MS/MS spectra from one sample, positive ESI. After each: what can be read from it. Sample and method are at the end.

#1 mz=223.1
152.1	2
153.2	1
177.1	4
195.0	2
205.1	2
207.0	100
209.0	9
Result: Tentative composition C11H15N2O3+. This ion alone may not settle the call. tR 11.6 min. Energy setting: 35.

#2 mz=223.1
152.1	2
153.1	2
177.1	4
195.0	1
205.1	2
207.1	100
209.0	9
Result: Tentative composition C11H15N2O3+. This ion alone may not settle the call. tR 11.7 min. Energy setting: 35.

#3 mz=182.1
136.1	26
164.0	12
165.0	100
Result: Tentative composition C9H12NO3+. This scan alone may not settle the call. tR 11.7 min. Energy setting: 35.

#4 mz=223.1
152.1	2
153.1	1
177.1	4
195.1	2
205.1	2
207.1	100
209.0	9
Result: Tentative composition C11H15N2O3+. This ion alone may not settle the call. tR 11.7 min. Energy setting: 35.

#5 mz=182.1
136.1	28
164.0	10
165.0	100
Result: Tentative composition C9H12NO3+. This scan alone may not settle the call. tR 11.7 min. Energy setting: 35.

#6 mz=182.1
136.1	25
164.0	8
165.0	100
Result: Ion formula C9H12NO3+; adduct and structure open. This scan alone may not settle the call. tR 11.7 min. Energy setting: 35.

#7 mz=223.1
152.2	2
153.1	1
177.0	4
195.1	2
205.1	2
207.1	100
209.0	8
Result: Tentative composition C11H15N2O3+. This ion alone may not settle the call. tR 11.7 min. Energy setting: 35.

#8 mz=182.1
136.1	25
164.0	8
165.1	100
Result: Ion formula C9H12NO3+; adduct and structure open. This scan alone may not settle the call. tR 11.8 min. Energy setting: 35.

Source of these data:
Listed for the study as a whole: Allium tuberosum, Allium fistulosum x Allium tuberosum, Allium fistulosum, blank sample
Acquired on: LTQ-FT (Thermo Fisher Scientific)
Sample: tissue: leaf; organism: Allium tuberosum; cultivar: Kinumidori
Study: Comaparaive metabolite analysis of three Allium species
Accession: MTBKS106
